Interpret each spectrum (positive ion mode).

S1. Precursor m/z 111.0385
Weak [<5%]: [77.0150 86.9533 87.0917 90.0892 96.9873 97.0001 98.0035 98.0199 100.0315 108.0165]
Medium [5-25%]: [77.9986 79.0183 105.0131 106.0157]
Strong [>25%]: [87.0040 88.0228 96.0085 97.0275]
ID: No confident match or formula. It comes off at 0.5 min.

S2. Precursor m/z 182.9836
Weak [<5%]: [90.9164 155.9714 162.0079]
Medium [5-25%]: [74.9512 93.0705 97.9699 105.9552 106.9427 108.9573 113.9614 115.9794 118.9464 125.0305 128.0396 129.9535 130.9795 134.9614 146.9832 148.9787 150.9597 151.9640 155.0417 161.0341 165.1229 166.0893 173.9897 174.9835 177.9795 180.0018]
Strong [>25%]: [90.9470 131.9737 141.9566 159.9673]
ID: Reads as inorganic or metal-containing ion. A better scan would help confirm this. Confidence 0.72. It comes off at 0.6 min.

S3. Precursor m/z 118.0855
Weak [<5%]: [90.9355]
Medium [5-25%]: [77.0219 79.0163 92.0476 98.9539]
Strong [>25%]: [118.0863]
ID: Ion formula probably C5H12NO2+. It comes off at 1.0 min.

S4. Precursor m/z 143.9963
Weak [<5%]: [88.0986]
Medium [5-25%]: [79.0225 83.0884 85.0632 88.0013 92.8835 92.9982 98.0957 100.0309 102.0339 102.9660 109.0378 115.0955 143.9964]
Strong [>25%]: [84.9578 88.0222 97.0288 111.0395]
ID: Unassigned. It comes off at 1.0 min.

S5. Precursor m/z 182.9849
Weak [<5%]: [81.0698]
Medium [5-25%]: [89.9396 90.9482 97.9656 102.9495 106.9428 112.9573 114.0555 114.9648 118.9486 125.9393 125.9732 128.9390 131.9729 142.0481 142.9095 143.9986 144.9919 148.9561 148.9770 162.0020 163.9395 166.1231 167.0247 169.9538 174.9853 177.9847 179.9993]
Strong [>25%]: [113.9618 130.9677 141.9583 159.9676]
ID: Reads as inorganic or metal-containing ion. A better scan would help confirm this. Confidence 0.78. It comes off at 1.1 min.

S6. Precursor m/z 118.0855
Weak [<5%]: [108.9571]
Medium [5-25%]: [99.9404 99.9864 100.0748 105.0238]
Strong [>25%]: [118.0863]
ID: The ion is C5H12NO2+. It comes off at 1.3 min.

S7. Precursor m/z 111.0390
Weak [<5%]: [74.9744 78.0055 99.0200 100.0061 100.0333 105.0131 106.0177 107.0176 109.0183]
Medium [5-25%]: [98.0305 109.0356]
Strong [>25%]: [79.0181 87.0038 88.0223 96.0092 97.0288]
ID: No confident match or formula. It comes off at 1.6 min.

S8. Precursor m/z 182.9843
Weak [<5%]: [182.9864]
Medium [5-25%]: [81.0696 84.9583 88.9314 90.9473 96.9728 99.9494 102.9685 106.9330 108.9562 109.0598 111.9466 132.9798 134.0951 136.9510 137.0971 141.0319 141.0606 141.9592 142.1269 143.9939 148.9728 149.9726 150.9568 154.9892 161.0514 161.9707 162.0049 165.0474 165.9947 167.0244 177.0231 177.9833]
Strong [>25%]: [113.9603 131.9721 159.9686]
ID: Reads as inorganic or metal-containing ion. A better scan would help confirm this. Confidence 0.77. It comes off at 1.7 min.

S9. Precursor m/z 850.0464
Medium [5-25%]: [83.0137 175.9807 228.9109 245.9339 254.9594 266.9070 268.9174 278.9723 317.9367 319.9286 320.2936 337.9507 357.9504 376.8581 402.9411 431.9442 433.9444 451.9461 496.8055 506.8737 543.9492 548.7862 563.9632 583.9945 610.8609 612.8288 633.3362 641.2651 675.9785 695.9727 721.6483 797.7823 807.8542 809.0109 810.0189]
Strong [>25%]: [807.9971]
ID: Neutral losses: C3H6 to 807.9971. It comes off at 1.7 min.

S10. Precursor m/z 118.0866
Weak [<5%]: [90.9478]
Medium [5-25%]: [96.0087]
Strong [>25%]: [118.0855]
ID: Ion formula probably C5H12NO2+. A better scan would help confirm this. It comes off at 2.2 min.

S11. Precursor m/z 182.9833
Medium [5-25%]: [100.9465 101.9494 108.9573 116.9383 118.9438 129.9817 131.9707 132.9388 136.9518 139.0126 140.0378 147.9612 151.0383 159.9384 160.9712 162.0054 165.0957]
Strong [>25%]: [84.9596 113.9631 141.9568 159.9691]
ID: Reads as inorganic or metal-containing ion. A better scan would help confirm this. Confidence 0.59. It comes off at 2.2 min.

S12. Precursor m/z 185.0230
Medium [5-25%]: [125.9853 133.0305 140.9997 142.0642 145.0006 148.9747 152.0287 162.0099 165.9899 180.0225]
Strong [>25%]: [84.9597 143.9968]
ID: Likely calcium adduct ion: CaC5H9N2O3+. A better scan would help confirm this. Confidence 0.91. It comes off at 2.6 min.

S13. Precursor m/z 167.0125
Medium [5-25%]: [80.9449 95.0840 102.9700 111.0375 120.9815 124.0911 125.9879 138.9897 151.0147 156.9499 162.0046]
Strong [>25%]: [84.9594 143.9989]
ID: Reads as inorganic or metal-containing ion. Confidence 0.80. It comes off at 2.6 min.

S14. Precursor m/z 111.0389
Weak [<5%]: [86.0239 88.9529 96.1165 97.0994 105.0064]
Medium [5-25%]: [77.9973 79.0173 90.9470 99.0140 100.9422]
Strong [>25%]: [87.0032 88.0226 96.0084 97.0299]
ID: Unknown. It comes off at 3.0 min.

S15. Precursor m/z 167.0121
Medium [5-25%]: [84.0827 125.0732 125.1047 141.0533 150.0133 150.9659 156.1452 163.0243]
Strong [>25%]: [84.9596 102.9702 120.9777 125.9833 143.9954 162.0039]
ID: Reads as inorganic or metal-containing ion. Confidence 0.80. It comes off at 3.2 min.

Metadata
Source given for the study: Homo sapiens
Acquired on: maXis
Sample metadata: extract: SPE, 100% methanol elution; setting: anaerobic; medium: brain heart infusion broth; strain: Porphyromonas sp. W7784; method: C18 reverse phase, positive ESI, maXis Impact HD; material: culture supernatant
Dataset: HMP cultures full set
Accession: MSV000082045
